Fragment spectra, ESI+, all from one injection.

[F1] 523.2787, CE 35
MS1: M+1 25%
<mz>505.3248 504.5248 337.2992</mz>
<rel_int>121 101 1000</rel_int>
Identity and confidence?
Formula candidates: C26H45NaO7P+, score 0.11. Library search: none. tR 84.4 min.

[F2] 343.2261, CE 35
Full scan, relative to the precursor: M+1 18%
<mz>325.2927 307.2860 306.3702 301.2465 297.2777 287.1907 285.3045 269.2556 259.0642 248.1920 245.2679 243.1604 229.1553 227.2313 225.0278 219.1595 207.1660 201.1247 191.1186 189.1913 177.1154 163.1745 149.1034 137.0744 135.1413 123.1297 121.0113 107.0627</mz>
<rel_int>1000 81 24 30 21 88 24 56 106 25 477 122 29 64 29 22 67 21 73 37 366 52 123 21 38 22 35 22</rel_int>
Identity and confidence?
Best ion formula, uncertain: C22H31O3+. This scan alone may not settle the call. Some main peaks are unassigned, so the spectrum may be mixed. tR 84.4 min.

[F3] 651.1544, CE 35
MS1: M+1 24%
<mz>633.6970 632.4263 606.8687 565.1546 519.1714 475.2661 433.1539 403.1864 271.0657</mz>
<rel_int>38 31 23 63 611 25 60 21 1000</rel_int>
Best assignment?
Formula candidates: C27H32NaO17+, score 0.40. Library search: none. tR 84.6 min.

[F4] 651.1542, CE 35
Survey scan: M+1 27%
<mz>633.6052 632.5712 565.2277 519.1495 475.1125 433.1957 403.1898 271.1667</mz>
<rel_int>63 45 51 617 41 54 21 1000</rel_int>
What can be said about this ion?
Formula candidates: C23H32N4O16P+, score 0.18. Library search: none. tR 84.9 min.

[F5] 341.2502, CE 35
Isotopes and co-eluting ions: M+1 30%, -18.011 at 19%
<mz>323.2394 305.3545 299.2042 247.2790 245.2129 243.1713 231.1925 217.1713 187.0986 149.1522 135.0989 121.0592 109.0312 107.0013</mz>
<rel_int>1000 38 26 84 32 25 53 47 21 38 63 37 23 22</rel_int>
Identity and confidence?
Neutral losses: H2O to 323.2394. Formula candidates: C20H37O2S+, score 0.08. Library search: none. tR 85.0 min.

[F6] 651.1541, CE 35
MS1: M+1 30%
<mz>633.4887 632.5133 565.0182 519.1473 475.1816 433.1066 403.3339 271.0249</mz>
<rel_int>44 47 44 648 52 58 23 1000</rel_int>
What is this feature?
Formula candidates: C23H32N4O16P+, score 0.19; C33H33O10P2+, score 0.17. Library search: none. tR 85.2 min.

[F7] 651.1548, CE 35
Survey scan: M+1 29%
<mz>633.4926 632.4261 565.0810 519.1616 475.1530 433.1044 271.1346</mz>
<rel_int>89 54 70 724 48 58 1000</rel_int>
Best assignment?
Formula candidates: C21H37N2O17P2+, score 0.14. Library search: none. tR 85.2 min.

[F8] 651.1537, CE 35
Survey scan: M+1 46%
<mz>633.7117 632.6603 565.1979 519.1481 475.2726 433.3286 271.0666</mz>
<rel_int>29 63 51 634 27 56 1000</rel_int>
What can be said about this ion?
Formula candidates: C29H31O17+, score 0.57. If right, neutral C29H30O17, [M+H]+. If C29H31O17+: fragment formulas: 519.1481 C25H27O12+, 271.0666 C8H15O10+. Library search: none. tR 85.4 min.

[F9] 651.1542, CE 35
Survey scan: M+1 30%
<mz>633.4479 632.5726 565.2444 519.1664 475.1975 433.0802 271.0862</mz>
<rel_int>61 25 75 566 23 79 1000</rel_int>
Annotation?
Formula candidates: C33H33O10P2+, score 0.13; C23H32N4O16P+, score 0.09. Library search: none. tR 85.4 min.

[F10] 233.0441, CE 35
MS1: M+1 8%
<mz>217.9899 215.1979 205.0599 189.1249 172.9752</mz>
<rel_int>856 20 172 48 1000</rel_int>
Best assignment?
Best ion formula, uncertain: C12H9O5+. This scan alone may not settle the call. Some main peaks are unassigned, so the spectrum may be mixed. tR 86.0 min.

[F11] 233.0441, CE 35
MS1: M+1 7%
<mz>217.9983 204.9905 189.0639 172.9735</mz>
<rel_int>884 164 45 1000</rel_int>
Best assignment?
Best ion formula, uncertain: C12H9O5+. This scan alone may not settle the call. Some main peaks are unassigned, so the spectrum may be mixed. tR 86.0 min.

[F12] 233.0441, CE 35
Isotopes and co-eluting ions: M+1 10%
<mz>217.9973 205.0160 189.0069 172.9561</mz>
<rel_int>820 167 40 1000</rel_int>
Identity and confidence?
Best ion formula, uncertain: C12H9O5+. This scan alone may not settle the call. Some main peaks are unassigned, so the spectrum may be mixed. tR 86.0 min.

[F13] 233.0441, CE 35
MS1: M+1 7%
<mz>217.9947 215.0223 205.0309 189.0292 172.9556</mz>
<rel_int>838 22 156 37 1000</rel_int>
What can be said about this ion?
Best ion formula, uncertain: C12H9O5+. This scan alone may not settle the call. Some main peaks are unassigned, so the spectrum may be mixed. tR 86.0 min.

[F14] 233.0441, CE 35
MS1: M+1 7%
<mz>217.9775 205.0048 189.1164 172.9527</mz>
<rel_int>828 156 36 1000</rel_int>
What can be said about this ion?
Best ion formula, uncertain: C12H9O5+. This scan alone may not settle the call. Some main peaks are unassigned, so the spectrum may be mixed. tR 86.1 min.

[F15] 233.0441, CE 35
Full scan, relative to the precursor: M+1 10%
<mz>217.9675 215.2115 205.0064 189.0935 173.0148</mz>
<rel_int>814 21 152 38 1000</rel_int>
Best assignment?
Best ion formula, uncertain: C12H9O5+. This scan alone may not settle the call. Some main peaks are unassigned, so the spectrum may be mixed. tR 86.1 min.

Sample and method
Listed for the study as a whole: Petroselinum crispum, blank sample
MS platform: LTQ-FT (Thermo Fisher Scientific)
Run details: cultivar: Paramount; tissue: shoot; treatment: cultivation shelf grown, 15N labeled; organism: Petroselinum crispum
Title: LC-MS analysis of parsley
